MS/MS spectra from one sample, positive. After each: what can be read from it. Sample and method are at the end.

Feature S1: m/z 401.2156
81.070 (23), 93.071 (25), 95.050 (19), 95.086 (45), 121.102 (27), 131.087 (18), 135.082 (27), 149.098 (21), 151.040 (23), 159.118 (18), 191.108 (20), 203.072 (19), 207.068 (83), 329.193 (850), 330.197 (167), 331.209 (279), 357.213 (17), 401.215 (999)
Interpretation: Ion formula probably C18H34NaO8+. (p = 0.57). Elutes at 200 s.
Peak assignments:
- 401.215 C18H34NaO8+ precursor
- 331.209 C15H32NaO6+ (C3H2O2 lost)
- 329.193 C15H30NaO6+ (C3H4O2 lost)
- 95.086 C7H11+

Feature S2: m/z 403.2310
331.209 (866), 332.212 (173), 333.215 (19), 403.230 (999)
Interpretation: Likely formula C18H36O8 ([M+Na]+, ion C18H36NaO8+). (p = 0.85). Elutes at 196 s.
Peak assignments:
- 403.230 C18H36NaO8+ precursor
- 331.209 C15H32NaO6+ (C3H4O2 lost)
Structure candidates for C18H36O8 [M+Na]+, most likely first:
- CC(O)COC(C)COC(C)COC(C)COC(C)COCCC(=O)O (0.30)
- CCC(C)COCCOCCOCCOCCOCCOCCC(=O)O (0.12)
- CC(O)COC(C)COC(C)COC(C)COC(C)COC(C)C(=O)O (in silico) (0.03)
- none of these (0.55)

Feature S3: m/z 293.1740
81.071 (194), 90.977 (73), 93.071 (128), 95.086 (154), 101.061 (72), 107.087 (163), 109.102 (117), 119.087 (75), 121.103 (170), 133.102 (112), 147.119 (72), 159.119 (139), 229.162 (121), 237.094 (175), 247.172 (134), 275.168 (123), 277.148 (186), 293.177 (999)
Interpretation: Ion formula probably C17H25O4+. This scan alone may not settle the call. Elutes at 198 s.

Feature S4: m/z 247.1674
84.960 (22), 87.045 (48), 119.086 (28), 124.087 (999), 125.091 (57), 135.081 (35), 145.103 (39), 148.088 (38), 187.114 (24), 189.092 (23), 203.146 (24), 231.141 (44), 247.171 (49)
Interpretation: Ion formula probably C12H19N6+. This scan alone may not settle the call. (p = 0.75). Elutes at 194 s.
Peak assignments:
- 124.087 C6H10N3+ (C6H9N3 lost)

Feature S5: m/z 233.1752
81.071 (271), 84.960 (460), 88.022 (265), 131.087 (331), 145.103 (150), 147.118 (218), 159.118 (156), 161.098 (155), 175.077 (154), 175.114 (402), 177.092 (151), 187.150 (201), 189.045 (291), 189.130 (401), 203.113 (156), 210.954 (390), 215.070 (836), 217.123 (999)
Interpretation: Ion formula probably C12H25O4+. The call may need more than this one scan. Much of the strong signal is not assigned to this ion. Elutes at 190 s.

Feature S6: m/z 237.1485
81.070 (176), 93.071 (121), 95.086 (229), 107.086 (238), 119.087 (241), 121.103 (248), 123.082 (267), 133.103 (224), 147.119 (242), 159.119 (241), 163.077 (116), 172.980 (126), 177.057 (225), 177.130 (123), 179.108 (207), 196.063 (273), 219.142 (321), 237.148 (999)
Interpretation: Ion formula probably C14H21O3+. This scan alone may not settle the call. (p = 0.90). Elutes at 194 s.
Peak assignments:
- 237.148 C14H21O3+ precursor
- 179.108 C11H15O2+ (C3H6O lost)
- 163.077 C10H11O2+ (C4H10O lost)
- 123.082 C8H11O+ (C6H10O2 lost)
- 121.103 C9H13+ (C5H8O3 lost)
- 119.087 C9H11+ (C5H10O3 lost)
- 107.086 C8H11+ (C6H10O3 lost)
- 95.086 C7H11+ (C7H10O3 lost)
- 93.071 C7H9+ (C7H12O3 lost)
- 81.070 C6H9+ (C8H12O3 lost)

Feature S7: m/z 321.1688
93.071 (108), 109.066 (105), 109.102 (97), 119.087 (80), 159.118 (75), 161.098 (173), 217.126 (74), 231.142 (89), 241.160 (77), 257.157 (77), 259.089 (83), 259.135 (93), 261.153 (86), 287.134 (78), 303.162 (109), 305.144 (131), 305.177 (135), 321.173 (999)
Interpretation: Ion formula probably C18H25O5+. This scan alone may not settle the call. Elutes at 189 s.

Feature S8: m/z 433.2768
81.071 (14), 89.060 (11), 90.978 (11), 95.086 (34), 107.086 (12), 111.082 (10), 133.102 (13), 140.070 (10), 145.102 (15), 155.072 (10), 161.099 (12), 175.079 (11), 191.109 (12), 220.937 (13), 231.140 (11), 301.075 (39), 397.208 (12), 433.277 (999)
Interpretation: The ion is C20H42NaO8+. This ion alone may not settle the call. Elutes at 196 s.

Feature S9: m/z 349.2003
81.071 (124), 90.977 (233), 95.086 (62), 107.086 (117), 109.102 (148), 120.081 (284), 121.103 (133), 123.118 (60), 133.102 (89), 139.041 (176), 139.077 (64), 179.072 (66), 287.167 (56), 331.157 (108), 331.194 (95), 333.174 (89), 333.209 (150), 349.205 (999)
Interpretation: By mass alone: 139.077 C8H11O2+, 133.102 C10H13+, 120.081 C8H10N+, 109.102 C8H13+, 107.086 C8H11+, 95.086 C7H11+, 81.071 C6H9+. Possible markers: 120.081 (phenylalanine immonium). Formula: undetermined. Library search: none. Elutes at 192 s.

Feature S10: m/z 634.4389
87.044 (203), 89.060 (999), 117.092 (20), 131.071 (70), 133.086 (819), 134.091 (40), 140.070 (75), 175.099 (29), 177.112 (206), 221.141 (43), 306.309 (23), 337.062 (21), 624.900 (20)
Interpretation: Ion formula probably C29H64NO13+. (p = 0.66). Elutes at 200 s.
Peak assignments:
- 177.112 C8H17O4+
- 133.086 C6H13O3+
- 131.071 C6H11O3+
- 89.060 C4H9O2+
- 87.044 C4H7O2+
Structure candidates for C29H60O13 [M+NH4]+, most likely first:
- CC(CO)OCC(C)OCC(C)OCC(C)OCC(C)OCCOCCOCCOCCOCCOCCOCCO (in silico) (0.13)
- CCC(C)COCCOCCOCCOCCOCCOCCOCCOCCOCCOCCOCCOCCO (0.04)
- none of these (0.83)

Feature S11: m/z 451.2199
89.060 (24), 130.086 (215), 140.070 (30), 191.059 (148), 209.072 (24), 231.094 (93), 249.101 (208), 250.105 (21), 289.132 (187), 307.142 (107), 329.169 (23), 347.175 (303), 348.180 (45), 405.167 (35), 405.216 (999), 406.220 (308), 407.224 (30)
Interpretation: Losses from the precursor: CH2O2 to 405.216. Ranked ion formulas (unconfirmed): C21H31N4O7+, score 0.15. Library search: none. Elutes at 192 s.

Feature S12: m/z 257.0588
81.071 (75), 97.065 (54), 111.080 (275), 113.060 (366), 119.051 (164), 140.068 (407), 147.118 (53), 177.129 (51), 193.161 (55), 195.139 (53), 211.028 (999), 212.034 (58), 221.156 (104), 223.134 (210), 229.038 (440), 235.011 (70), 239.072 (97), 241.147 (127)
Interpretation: By mass alone: 81.071 C6H9+. Formula: undetermined. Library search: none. Elutes at 193 s.

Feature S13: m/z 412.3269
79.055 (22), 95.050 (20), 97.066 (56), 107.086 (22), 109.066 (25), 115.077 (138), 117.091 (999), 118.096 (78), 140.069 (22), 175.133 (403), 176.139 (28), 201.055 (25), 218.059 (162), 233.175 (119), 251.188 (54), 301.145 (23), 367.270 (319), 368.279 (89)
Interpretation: Ion formula probably C20H46NO7+. (p = 0.59). Elutes at 192 s.
Peak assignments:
- 367.270 C18H39O7+ (C2H7N lost)
- 175.133 C9H19O3+
- 117.091 C6H13O2+
- 115.077 C6H11O2+
- 97.066 C6H9O+
Structure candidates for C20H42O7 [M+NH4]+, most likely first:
- CCOCC(C)OCC(C)OCC(C)OCC(C)OCC(C)OCC(C)O (0.32)
- CCOC(C)COC(C)COC(C)COC(C)COC(C)COC(C)CO (0.15)
- none of these (0.53)

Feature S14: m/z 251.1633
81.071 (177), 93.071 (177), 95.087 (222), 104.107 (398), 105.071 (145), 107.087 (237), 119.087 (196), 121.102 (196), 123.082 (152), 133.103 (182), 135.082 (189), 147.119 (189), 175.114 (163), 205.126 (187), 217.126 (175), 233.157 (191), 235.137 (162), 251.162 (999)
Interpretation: By mass alone: 123.082 C8H11O+, 107.087 C8H11+, 104.107 C5H14NO+, 95.087 C7H11+, 93.071 C7H9+, 81.071 C6H9+. Possible markers: 104.107 (choline). Formula: undetermined. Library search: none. Elutes at 190 s.

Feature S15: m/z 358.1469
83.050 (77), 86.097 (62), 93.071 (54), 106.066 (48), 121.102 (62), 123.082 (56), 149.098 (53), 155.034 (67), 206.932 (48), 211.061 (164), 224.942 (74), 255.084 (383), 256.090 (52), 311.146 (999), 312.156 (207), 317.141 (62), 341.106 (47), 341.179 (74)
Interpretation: By mass alone: 123.082 C8H11O+, 121.102 C9H13+, 93.071 C7H9+, 86.097 C5H12N+. Formula: undetermined. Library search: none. Elutes at 193 s.

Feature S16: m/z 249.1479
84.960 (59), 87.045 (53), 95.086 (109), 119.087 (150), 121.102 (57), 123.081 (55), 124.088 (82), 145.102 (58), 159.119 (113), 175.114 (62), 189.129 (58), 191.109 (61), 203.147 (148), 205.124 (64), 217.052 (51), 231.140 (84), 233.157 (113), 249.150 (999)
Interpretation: Likely formula C15H20O3 ([M+H]+, ion C15H21O3+). (p = 0.84). Elutes at 200 s.
Peak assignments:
- 249.150 C15H21O3+ precursor
- 231.140 C15H19O2+ (H2O lost)
- 145.102 C11H13+ (C4H8O3 lost)
- 123.081 C8H11O+ (C7H10O2 lost)
- 121.102 C9H13+ (C6H8O3 lost)
- 119.087 C9H11+ (C6H10O3 lost)
- 95.086 C7H11+ (C8H10O3 lost)
- 87.045 C4H7O2+ (C11H14O lost)

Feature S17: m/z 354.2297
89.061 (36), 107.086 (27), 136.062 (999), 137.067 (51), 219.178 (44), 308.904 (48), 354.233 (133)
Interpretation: Ranked ion formulas (unconfirmed): C19H32NO5+, score 0.31. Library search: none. Elutes at 189 s.

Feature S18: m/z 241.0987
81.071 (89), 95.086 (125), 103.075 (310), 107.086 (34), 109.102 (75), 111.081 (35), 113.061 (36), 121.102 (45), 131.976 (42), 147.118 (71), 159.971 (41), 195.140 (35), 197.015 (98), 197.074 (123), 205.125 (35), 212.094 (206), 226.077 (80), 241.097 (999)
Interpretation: By mass alone: 121.102 C9H13+, 113.061 C6H9O2+, 109.102 C8H13+, 107.086 C8H11+, 95.086 C7H11+, 81.071 C6H9+. Ranked ion formulas (unconfirmed): C14H13N2O2+, score 0.31. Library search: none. Elutes at 195 s.

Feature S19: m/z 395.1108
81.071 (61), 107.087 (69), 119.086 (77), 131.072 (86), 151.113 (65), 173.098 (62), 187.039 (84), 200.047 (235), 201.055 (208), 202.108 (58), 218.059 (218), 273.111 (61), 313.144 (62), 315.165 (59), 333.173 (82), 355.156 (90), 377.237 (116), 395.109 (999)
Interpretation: Ion formula probably C20H20NaO7+. (p = 0.80). Elutes at 194 s.
Peak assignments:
- 395.109 C20H20NaO7+ precursor
- 201.055 C12H9O3+ (C8H11NaO4 lost)
- 187.039 C11H7O3+
- 131.072 C6H11O3+
- 119.086 C9H11+
- 107.087 C8H11+
- 81.071 C6H9+

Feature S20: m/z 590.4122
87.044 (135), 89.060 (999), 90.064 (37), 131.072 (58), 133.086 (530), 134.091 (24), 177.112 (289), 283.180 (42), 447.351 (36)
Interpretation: Likely formula C27H56O12 ([M+NH4]+, ion C27H60NO12+). Class: Organooxygen compounds. (p = 0.77). Elutes at 197 s.
Peak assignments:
- 177.112 C8H17O4+
- 133.086 C6H13O3+
- 89.060 C4H9O2+
- 87.044 C4H7O2+
Structure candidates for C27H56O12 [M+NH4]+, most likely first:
- CC(CO)OCC(C)OCC(C)OCC(C)OCC(C)OCCOCCOCCOCCOCCOCCO (in silico) (0.13)
- CCC(C)COCCOCCOCCOCCOCCOCCOCCOCCOCCOCCOCCO (0.07)
- CCCCCOCCOCCOCCOCCOCCOCCOCCOCCOCCOCCOCCO (0.03)
- none of these (0.77)

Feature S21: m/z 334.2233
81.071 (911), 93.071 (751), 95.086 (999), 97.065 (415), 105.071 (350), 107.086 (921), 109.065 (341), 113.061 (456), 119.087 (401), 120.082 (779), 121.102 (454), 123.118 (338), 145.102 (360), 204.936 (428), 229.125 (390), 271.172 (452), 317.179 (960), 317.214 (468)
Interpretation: Ion formula probably C16H32NO6+. The call may need more than this one scan. (p = 0.58). Elutes at 199 s.
Peak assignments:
- 145.102 C11H13+ (C5H19NO6 lost)
- 123.118 C9H15+
- 121.102 C9H13+
- 120.082 C8H10N+
- 113.061 C6H9O2+
- 109.065 C7H9O+
- 107.086 C8H11+
- 105.071 C8H9+
- 97.065 C6H9O+
- 95.086 C7H11+
- 93.071 C7H9+
- 81.071 C6H9+

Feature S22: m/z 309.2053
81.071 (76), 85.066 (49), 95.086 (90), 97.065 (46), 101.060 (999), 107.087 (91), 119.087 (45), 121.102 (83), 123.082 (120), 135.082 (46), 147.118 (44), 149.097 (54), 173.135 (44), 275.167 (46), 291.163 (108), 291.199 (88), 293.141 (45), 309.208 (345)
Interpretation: Ion formula probably C18H29O4+. This scan alone may not settle the call. (p = 0.69). Elutes at 191 s.
Peak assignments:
- 309.208 C18H29O4+ precursor
- 149.097 C10H13O+ (C8H16O3 lost)
- 147.118 C11H15+ (C7H14O4 lost)
- 135.082 C9H11O+ (C9H18O3 lost)
- 123.082 C8H11O+ (C10H18O3 lost)
- 121.102 C9H13+ (C9H16O4 lost)
- 119.087 C9H11+ (C9H18O4 lost)
- 107.087 C8H11+
- 101.060 C5H9O2+
- 97.065 C6H9O+
- 95.086 C7H11+
- 85.066 C5H9O+
- 81.071 C6H9+

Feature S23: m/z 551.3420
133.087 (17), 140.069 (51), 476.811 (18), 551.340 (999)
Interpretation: The ion is C25H52NaO11+. This ion alone may not settle the call. Elutes at 194 s.

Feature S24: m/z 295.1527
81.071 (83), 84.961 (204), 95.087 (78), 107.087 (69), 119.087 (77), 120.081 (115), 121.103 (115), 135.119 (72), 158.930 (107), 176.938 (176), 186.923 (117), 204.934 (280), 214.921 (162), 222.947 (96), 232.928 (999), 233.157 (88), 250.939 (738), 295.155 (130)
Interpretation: By mass alone: 120.081 C8H10N+, 119.087 C9H11+, 95.087 C7H11+, 81.071 C6H9+. Formula: undetermined. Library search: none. Elutes at 195 s.

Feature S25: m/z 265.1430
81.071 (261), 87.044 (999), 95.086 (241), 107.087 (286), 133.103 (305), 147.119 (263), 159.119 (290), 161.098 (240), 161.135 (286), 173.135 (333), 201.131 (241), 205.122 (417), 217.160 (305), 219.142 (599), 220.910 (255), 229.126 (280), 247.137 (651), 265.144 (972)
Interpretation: The ion is C15H21O4+. Elutes at 190 s.

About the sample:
Source: Zea mays with Bacillus subtilis
Mass spectrometer: Q-Exactive
Study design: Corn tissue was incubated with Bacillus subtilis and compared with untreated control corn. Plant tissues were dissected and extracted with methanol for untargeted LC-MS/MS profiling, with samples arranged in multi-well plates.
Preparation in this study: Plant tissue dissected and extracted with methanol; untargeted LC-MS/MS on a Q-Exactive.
Extract: methanol
Material: corn plant tissue
Treatment: Bacillus subtilis inoculation
Dataset: Corn-Bacillus Interaction V
MassIVE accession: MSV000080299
